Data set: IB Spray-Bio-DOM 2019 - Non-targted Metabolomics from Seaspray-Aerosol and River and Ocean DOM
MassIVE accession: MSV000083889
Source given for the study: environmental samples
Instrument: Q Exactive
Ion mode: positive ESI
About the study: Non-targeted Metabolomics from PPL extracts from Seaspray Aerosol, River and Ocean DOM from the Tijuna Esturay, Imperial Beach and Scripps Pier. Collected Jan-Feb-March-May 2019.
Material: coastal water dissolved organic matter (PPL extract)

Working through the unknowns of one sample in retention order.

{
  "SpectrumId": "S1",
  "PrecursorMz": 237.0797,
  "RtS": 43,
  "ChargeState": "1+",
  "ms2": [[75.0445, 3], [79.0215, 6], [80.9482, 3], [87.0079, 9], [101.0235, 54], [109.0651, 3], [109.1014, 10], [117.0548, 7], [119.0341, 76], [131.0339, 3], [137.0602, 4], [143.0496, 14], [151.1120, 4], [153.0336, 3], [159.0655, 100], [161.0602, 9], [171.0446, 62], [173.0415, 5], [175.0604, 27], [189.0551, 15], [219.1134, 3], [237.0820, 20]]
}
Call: Small ions: 159.0655 C7H11O4+, 119.0341 C4H7O4+, 117.0548 C5H9O3+, 109.1014 C8H13+, 101.0235 C4H5O3+, 87.0079 C3H3O3+.

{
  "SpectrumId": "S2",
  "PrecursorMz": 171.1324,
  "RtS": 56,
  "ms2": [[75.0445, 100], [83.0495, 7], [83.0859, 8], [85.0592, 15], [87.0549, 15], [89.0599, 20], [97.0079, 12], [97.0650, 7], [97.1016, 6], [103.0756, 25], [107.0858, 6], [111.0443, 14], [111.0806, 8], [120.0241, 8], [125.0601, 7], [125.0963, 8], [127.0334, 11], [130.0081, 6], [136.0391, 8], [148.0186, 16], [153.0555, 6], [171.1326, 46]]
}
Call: Unassigned.

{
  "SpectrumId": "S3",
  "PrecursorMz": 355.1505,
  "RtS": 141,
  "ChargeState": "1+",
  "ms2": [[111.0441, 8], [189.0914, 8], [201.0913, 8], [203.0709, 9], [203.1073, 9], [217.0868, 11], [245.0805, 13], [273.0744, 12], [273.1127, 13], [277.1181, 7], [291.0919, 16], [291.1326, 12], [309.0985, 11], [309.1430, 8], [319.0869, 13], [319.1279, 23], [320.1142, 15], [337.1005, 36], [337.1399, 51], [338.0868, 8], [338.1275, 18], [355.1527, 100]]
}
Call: Best ion formula, uncertain: C16H23N2O7+. This ion alone may not settle the call. Estimated probability 0.81.
Peak formulas, by exact mass: m/z 111.0441 C6H7O2+ | m/z 189.0914 C12H13O2+ | m/z 201.0913 C13H13O2+ | m/z 203.0709 C12H11O3+ | m/z 203.1073 C13H15O2+ | m/z 217.0868 C13H13O3+ | m/z 245.0805 C14H13O4+ | m/z 277.1181 C14H17N2O4+ | m/z 320.1142 C16H18NO6+ | m/z 337.1399 C16H21N2O6+ | m/z 355.1527 C16H23N2O7+ precursor

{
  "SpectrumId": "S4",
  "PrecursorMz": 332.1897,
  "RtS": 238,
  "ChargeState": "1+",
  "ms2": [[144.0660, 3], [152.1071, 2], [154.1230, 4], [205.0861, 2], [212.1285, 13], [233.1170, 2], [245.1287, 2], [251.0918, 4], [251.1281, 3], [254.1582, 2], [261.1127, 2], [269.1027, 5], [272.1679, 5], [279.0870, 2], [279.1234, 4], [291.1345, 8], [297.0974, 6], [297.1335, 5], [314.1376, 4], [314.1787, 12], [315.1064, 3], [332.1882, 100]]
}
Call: Neutral losses: H2O to 314.1787, C2H4O2 to 272.1679. Small ions: 154.1230 C9H16NO+, 152.1071 C9H14NO+, 144.0660 C6H10NO3+.

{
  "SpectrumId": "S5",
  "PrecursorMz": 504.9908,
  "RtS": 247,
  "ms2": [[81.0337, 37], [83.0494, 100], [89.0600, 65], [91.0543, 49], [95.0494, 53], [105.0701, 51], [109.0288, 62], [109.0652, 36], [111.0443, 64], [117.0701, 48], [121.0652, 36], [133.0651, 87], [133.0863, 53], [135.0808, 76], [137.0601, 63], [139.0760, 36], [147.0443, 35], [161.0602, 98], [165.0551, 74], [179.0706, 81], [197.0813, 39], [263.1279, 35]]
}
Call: Small ions: 139.0760 C8H11O2+, 137.0601 C8H9O2+, 135.0808 C9H11O+, 133.0863 C6H13O3+, 121.0652 C8H9O+, 117.0701 C9H9+, 111.0443 C6H7O2+, 109.0652 C7H9O+, 109.0288 C6H5O2+, 105.0701 C8H9+, 95.0494 C6H7O+, 91.0543 C7H7+, 89.0600 C4H9O2+, 83.0494 C5H7O+, 81.0337 C5H5O+. Possible markers: 133.0863 (polyethylene glycol unit), 91.0543 (benzyl or tropylium), 89.0600 (polyethylene glycol unit).

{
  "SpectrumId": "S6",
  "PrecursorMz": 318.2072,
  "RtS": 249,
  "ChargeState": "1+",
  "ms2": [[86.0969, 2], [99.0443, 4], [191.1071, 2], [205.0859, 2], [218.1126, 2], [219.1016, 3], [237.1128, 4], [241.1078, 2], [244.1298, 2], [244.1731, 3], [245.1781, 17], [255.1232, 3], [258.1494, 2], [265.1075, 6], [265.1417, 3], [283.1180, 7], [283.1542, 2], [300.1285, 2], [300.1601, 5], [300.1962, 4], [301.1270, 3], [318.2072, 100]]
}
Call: The ion is C19H28NO3+.

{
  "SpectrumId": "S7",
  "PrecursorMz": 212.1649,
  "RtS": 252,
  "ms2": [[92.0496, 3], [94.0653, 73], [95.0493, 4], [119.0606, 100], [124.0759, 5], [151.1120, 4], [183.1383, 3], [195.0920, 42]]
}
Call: Best ion formula, uncertain: C12H22NO2+.

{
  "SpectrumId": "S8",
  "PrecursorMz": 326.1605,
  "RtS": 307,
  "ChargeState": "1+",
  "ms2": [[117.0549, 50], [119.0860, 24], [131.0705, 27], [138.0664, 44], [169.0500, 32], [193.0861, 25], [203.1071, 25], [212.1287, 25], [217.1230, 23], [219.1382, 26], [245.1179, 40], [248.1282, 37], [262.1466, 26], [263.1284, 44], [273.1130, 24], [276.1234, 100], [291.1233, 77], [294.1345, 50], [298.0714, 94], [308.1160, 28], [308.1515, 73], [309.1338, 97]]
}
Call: Neutral losses: NH3 to 309.1338, CH4O to 294.1345, H2O + NH3 to 291.1233. Small ions: 169.0500 C8H9O4+, 138.0664 C6H8N3O+, 131.0705 C6H11O3+, 119.0860 C9H11+, 117.0549 C5H9O3+.

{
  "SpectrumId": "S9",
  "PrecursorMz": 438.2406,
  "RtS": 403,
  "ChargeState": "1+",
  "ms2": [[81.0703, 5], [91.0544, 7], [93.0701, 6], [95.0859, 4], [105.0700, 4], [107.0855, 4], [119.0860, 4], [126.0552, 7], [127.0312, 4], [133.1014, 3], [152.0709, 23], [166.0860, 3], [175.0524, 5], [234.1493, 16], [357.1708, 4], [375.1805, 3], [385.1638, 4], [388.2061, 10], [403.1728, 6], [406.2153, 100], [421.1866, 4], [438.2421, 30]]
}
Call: Neutral losses: CH4O to 406.2153. Small ions: 152.0709 C8H10NO2+, 126.0552 C6H8NO2+, 93.0701 C7H9+, 91.0544 C7H7+, 81.0703 C6H9+.

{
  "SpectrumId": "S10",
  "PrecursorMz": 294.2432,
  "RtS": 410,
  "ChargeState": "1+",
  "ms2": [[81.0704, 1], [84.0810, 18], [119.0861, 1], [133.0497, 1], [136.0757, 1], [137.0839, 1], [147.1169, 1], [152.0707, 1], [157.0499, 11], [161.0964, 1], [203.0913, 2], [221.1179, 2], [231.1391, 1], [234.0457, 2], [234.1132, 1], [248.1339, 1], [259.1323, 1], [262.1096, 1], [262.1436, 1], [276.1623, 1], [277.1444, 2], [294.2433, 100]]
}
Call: Small ions: 152.0707 C8H10NO2+, 147.1169 C11H15+, 119.0861 C9H11+, 84.0810 C5H10N+. Possible markers: 84.0810 (lysine or pipecolate immonium).

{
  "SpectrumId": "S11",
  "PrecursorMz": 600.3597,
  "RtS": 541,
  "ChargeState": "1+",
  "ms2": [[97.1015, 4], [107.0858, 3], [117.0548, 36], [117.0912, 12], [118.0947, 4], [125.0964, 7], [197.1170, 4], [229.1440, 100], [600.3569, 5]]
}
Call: Tentative formulas, best first: C27H54NO13+ (92% of fragment height). If right, neutral C27H50O13, [M+NH4]+. If C27H54NO13+: main product ions: 229.1440 C12H21O4+, 125.0964 C8H13O+, 117.0912 C6H13O2+, 117.0548 C5H9O3+.

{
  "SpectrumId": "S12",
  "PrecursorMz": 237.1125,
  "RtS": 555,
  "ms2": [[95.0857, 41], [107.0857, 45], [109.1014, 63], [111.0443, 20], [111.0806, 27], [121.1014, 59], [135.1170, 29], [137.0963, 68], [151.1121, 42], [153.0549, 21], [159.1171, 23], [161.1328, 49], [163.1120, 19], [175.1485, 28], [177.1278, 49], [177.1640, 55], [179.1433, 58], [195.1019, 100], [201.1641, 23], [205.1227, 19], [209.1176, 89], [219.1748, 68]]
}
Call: C13H17O4+; most likely C13H16O4 as [M+H]+. No structure assigned. Estimated probability 0.83.
Peak formulas, by exact mass: m/z 95.0857 C7H11+ | m/z 107.0857 C8H11+ | m/z 109.1014 C8H13+ | m/z 111.0443 C6H7O2+ | m/z 111.0806 C7H11O+ | m/z 121.1014 C9H13+ | m/z 135.1170 C10H15+ | m/z 137.0963 C9H13O+ | m/z 151.1121 C10H15O+ | m/z 153.0549 C8H9O3+ | m/z 159.1171 C12H15+ | m/z 163.1120 C11H15O+ | m/z 195.1019 C11H15O3+ | m/z 209.1176 C12H17O3+

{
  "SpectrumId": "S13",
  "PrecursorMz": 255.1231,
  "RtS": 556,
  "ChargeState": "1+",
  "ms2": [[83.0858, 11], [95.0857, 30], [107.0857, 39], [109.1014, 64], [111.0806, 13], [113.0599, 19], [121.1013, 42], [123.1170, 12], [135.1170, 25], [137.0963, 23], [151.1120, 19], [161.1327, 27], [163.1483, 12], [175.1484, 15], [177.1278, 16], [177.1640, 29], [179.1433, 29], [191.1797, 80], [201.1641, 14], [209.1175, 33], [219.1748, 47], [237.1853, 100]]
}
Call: Best ion formula, uncertain: C13H19O5+. Estimated probability 0.65.
Peak formulas, by exact mass: m/z 83.0858 C6H11+ | m/z 95.0857 C7H11+ | m/z 107.0857 C8H11+ | m/z 109.1014 C8H13+ | m/z 111.0806 C7H11O+ | m/z 113.0599 C6H9O2+ | m/z 121.1013 C9H13+ | m/z 123.1170 C9H15+ | m/z 135.1170 C10H15+ | m/z 137.0963 C9H13O+ | m/z 151.1120 C10H15O+ | m/z 177.1278 C12H17O+ | m/z 209.1175 C12H17O3+

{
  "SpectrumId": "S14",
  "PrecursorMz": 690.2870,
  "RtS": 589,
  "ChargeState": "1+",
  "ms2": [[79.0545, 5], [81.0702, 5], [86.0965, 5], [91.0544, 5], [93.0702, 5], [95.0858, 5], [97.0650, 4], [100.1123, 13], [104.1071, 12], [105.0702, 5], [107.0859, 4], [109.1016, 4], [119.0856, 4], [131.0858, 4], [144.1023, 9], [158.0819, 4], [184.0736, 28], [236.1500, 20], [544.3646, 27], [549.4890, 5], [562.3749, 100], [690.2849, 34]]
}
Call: Small ions: 144.1023 C7H14NO2+, 105.0702 C8H9+, 104.1071 C5H14NO+, 100.1123 C6H14N+, 93.0702 C7H9+, 81.0702 C6H9+, 79.0545 C6H7+.

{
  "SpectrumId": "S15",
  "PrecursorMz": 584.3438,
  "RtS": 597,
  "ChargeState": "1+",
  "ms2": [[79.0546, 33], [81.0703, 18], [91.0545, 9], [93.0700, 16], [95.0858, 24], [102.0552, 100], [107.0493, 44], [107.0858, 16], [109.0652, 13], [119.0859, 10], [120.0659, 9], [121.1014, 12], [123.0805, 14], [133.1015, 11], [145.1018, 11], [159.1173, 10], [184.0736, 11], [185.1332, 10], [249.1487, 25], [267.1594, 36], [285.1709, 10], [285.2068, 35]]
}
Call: Tentative formulas, best first: C30H50NO10+ (100% of fragment height). If C30H50NO10+: fragment formulas: 285.2068 C16H29O4+, 285.1709 C15H25O5+, 267.1594 C15H23O4+, 249.1487 C15H21O3+, 185.1332 C14H17+, 159.1173 C12H15+, 145.1018 C11H13+, 133.1015 C10H13+, 123.0805 C8H11O+, 121.1014 C9H13+, 119.0859 C9H11+, 109.0652 C7H9O+, 107.0858 C8H11+, 107.0493 C7H7O+, 95.0858 C7H11+, 93.0700 C7H9+, 91.0545 C7H7+, 81.0703 C6H9+, 79.0546 C6H7+.

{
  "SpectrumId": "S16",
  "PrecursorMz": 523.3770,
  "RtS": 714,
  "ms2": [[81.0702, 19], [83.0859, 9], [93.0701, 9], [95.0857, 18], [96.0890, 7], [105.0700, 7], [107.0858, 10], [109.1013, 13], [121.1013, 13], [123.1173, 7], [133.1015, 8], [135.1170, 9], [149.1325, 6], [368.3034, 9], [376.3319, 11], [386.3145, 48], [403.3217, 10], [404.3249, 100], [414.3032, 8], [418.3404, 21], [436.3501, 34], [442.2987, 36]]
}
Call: Small ions: 149.1325 C11H17+, 135.1170 C10H15+, 133.1015 C10H13+, 123.1173 C9H15+, 121.1013 C9H13+, 109.1013 C8H13+, 107.0858 C8H11+, 105.0700 C8H9+, 95.0857 C7H11+, 93.0701 C7H9+, 83.0859 C6H11+, 81.0702 C6H9+.
